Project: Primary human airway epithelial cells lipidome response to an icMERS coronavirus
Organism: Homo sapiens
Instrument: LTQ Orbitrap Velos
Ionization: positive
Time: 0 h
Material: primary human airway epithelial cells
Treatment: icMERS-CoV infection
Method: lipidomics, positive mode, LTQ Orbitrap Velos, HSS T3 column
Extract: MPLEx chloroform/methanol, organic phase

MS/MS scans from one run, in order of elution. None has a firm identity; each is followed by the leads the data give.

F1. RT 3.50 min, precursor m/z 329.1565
# vs [70-100%]
329.156 [precursor]
# s [30-70%]
98.984	255.120 [C11H20NaO5+]
# m [10-30%]
123.041 [C5H8NaO2+]	137.057 [C6H10NaO2+]	140.143	181.083 [C8H14NaO3+]	183.062 [C7H12NaO4+]	186.911	197.078 [C8H14NaO4+]	226.885
# w [0-10%]
138.064	195.097	288.863
Result: Tentative composition C14H26NaO7+. This scan alone may not settle the call. Confidence 0.58.

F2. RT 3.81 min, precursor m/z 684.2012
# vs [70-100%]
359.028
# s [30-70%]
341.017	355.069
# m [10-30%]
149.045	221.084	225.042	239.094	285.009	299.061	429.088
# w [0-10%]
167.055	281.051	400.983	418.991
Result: Reads as siloxane background ion. Confidence 0.95.

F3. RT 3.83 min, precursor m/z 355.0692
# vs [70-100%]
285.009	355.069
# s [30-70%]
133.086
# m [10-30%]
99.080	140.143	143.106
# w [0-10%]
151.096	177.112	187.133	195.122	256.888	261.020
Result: Reads as siloxane background ion. Confidence 0.95.

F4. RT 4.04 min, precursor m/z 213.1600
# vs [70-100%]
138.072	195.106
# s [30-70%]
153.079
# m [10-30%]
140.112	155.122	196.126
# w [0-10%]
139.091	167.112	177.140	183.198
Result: Tentative composition C11H21N2O2+. This scan alone may not settle the call. Much of the strong signal is not assigned to this ion.

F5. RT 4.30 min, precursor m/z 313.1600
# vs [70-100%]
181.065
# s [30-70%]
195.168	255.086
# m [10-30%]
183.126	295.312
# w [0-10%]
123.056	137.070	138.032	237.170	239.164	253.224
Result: Tentative composition C14H26NaO6+. This scan alone may not settle the call. Much of the strong signal is not assigned to this ion.

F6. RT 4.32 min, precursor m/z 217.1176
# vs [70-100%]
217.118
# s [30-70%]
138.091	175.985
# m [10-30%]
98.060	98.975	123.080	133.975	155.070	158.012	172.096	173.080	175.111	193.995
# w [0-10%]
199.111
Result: The ion is C9H17N2O4+.

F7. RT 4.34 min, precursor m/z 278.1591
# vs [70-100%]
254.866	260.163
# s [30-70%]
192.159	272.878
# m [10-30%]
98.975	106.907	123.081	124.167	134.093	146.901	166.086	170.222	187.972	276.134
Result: Mass differences fit C3H2O3 to 192.159. Small ions: 123.081 C8H11O+.

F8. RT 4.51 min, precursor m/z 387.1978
# vs [70-100%]
387.199 [precursor]
# s [30-70%]
195.099 [C9H16NaO3+]	255.120 [C11H20NaO5+]
# m [10-30%]
123.042 [C5H8NaO2+]	181.083 [C8H14NaO3+]	183.062 [C7H12NaO4+]	313.162 [C14H26NaO6+]
# w [0-10%]
137.057 [C6H10NaO2+]	138.065	139.073 [C6H12NaO2+]	197.078 [C8H14NaO4+]	239.125 [C11H20NaO4+]	253.141 [C12H22NaO4+]	295.151 [C14H24NaO5+]
Result: Ion C17H32NaO8+, likely [M+Na]+ of C17H32O8; structure open. Confidence 0.86.

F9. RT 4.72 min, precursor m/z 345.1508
# vs [70-100%]
123.041 [C5H8NaO2+]	137.057 [C6H10NaO2+]	197.078 [C8H14NaO4+]
# s [30-70%]
139.073 [C6H12NaO2+]	255.120 [C11H20NaO5+]	271.114 [C11H20NaO6+]
# m [10-30%]
179.068 [C8H12NaO3+]	181.083 [C8H14NaO3+]	183.062 [C7H12NaO4+]	195.099 [C9H16NaO3+]	197.114 [C9H18NaO3+]	213.110 [C9H18NaO4+]	253.141 [C12H22NaO4+]	271.151 [C12H24NaO5+]
Result: Ion C14H26NaO8+, likely [M+Na]+ of C14H26O8; structure open. Confidence 0.77.

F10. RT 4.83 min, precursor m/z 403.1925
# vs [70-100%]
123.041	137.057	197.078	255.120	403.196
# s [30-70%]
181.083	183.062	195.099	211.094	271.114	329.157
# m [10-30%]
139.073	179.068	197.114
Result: Unknown.

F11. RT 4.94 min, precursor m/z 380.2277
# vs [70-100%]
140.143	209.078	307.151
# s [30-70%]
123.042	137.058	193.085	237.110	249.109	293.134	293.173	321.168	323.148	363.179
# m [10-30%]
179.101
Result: Small ions: 140.143 C9H18N+.

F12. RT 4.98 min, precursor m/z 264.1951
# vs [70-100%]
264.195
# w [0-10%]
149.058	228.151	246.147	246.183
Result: Tentative composition C16H26NO2+.

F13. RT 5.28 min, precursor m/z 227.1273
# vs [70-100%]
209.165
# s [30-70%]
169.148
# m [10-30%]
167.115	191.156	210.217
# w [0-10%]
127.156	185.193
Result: The ion is C12H19O4+. This scan alone may not settle the call. Much of the strong signal is not assigned to this ion.

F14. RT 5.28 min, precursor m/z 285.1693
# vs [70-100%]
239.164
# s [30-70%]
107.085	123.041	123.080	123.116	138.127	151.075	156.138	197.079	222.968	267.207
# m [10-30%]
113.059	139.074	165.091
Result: Tentative composition C15H25O5+. This scan alone may not settle the call.

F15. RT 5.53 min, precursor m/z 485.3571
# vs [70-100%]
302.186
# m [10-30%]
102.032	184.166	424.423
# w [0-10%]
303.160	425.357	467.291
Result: The ion is C26H49N2O6+. This scan alone may not settle the call.

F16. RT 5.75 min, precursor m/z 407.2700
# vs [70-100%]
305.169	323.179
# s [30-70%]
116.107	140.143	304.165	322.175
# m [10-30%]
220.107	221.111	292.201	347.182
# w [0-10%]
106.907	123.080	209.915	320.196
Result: Small ions: 140.143 C9H18N+, 116.107 C6H14NO+.

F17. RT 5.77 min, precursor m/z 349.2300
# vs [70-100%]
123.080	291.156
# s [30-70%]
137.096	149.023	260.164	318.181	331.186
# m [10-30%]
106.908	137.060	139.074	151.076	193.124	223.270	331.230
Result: Small ions: 137.096 C9H13O+, 123.080 C8H11O+.

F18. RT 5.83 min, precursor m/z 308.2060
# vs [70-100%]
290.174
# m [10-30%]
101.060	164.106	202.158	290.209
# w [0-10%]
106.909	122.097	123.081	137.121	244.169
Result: Small ions: 122.097 C8H12N+, 101.060 C5H9O2+.

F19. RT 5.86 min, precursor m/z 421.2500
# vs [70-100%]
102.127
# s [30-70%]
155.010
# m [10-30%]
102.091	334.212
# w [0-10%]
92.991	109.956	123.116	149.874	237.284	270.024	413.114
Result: Small ions: 123.116 C9H15+, 102.127 C6H16N+, 102.091 C5H12NO+.

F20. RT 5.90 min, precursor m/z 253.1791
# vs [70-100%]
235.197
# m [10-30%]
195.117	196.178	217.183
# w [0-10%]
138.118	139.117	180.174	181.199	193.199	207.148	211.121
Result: The ion is C15H25O3+. This scan alone may not settle the call. Much of the strong signal is not assigned to this ion.

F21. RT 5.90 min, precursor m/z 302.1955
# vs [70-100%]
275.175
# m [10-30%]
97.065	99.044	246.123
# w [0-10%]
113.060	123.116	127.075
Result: Tentative composition C15H28NO5+. This spectrum alone may not be enough to confirm it.

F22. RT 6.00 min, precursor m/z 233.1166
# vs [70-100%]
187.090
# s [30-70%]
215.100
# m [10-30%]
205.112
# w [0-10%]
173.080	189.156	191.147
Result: The ion is C14H17O3+. This scan alone may not settle the call. Much of the strong signal is not assigned to this ion.

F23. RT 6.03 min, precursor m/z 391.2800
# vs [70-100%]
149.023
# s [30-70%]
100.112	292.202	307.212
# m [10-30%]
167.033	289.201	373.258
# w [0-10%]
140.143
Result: Small ions: 140.143 C9H18N+, 100.112 C6H14N+.

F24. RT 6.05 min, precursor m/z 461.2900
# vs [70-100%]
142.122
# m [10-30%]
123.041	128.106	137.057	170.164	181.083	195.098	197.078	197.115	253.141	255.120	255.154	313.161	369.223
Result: Small ions: 142.122 C8H16NO+.

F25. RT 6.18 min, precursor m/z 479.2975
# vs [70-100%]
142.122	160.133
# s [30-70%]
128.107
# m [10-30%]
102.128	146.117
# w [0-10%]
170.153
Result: Small ions: 160.133 C8H18NO2+, 146.117 C7H16NO2+, 142.122 C8H16NO+, 128.107 C7H14NO+, 102.128 C6H16N+.

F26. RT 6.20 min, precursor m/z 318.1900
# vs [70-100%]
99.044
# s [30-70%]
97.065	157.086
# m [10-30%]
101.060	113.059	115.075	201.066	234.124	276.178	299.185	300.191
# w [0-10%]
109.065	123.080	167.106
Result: Candidate ion formulas, none certain: C15H28NO6+ (72% of fragment height). Top candidate: [M+H]+ of C15H27NO6. Assuming C15H28NO6+: peaks explained: 167.106 C10H15O2+, 157.086 C8H13O3+, 123.080 C8H11O+, 115.075 C6H11O2+, 113.059 C6H9O2+, 109.065 C7H9O+, 101.060 C5H9O2+, 99.044 C5H7O2+, 97.065 C6H9O+.

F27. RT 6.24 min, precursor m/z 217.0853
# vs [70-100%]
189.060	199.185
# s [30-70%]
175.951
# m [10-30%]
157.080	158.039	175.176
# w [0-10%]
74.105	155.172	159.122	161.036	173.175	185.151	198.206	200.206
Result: The ion is C13H13O3+. This scan alone may not settle the call. Much of the strong signal is not assigned to this ion.

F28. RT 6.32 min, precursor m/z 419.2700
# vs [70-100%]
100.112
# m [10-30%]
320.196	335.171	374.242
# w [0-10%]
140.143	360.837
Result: Small ions: 140.143 C9H18N+, 100.112 C6H14N+.

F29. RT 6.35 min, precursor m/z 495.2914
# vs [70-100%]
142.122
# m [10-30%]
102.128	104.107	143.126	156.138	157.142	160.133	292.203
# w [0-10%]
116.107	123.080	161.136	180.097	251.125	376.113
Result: Small ions: 160.133 C8H18NO2+, 142.122 C8H16NO+, 123.080 C8H11O+, 116.107 C6H14NO+, 104.107 C5H14NO+, 102.128 C6H16N+.
